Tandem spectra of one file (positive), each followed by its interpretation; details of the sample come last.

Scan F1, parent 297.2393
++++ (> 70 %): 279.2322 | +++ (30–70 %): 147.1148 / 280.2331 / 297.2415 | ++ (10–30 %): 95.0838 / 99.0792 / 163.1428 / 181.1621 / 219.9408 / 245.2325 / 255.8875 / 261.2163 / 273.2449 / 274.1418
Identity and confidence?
Ion formula probably C18H33O3+. RT 489 s.

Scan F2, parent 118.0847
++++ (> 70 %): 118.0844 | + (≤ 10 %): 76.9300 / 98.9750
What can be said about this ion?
Ion formula probably C5H12NO2+. A better scan would help confirm this. RT 488 s.

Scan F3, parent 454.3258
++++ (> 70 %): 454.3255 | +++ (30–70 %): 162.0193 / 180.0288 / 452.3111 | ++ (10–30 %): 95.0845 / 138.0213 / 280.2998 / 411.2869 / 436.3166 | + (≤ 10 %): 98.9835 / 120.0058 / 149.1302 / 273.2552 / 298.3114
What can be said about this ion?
Mass differences fit H2O to 436.3166. RT 488 s.

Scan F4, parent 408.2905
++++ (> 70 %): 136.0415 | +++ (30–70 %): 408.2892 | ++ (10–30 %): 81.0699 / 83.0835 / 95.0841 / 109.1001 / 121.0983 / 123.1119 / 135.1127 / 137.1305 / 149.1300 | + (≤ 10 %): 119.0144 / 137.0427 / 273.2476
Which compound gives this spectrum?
Ion C24H42NO2S+, likely [M+H]+ of C24H41NO2S; structure open. Likely class: Prenol lipids. A better scan would help confirm this. RT 487 s.
Peak formulas, by exact mass: 81.0699 = C6H9+ | 83.0835 = C6H11+ | 95.0841 = C7H11+ | 109.1001 = C8H13+ | 119.0144 = C4H7O2S+ | 136.0415 = C4H10NO2S+ | 137.1305 = C10H17+ | 149.1300 = C11H17+ | 408.2892 = precursor
Ranked candidates for C24H41NO2S [M+H]+: COC(=O)C(N)CSCC=C(C)CCC=C(C)CCC=C(C)CCC=C(C)C 0.30 | COC(=O)C(CS)NCC=C(C)CCC=C(C)CCC=C(C)CCC=C(C)C 0.03 | COC(=O)C(N)CSC(C=C(C)CCC=C(C)C)CC=C(C)CCC=C(C)C 0.03 | other 0.64

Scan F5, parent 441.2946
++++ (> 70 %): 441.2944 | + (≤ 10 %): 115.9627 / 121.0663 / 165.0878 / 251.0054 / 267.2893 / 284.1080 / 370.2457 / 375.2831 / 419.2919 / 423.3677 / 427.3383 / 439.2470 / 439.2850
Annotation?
Composition C26H42NaO4+; not identified further. This ion alone may not settle the call. RT 489 s.

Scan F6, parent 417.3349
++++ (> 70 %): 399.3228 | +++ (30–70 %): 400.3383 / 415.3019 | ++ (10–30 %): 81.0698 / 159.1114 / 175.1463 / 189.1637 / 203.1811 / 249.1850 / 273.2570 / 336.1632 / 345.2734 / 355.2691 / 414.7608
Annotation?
Composition C27H45O3+; not identified further. RT 486 s.

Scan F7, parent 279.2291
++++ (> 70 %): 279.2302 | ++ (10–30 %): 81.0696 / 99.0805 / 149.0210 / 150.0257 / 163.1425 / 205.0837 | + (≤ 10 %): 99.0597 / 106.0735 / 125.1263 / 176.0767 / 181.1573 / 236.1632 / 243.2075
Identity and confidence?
Composition C18H31O2+; not identified further. A better scan would help confirm this. RT 490 s.

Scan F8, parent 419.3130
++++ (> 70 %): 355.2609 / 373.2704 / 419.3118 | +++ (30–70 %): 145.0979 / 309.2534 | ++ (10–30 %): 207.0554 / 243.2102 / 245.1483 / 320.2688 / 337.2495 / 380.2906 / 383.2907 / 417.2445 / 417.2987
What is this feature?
Ion formula probably C26H43O4+. Likely class: Steroids and steroid derivatives. RT 489 s.
Peak formulas, by exact mass: 243.2102 = C18H27+ | 309.2534 = C23H33+ | 337.2495 = C24H33O+ loss of C2H10O3 | 355.2609 = C24H35O2+ loss of C2H8O2 | 373.2704 = C24H37O3+ loss of C2H6O | 383.2907 = C26H39O2+ loss of 2 H2O | 419.3118 = precursor

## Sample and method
Organism: Mus musculus
Mass spectrometer: maXis
Preparation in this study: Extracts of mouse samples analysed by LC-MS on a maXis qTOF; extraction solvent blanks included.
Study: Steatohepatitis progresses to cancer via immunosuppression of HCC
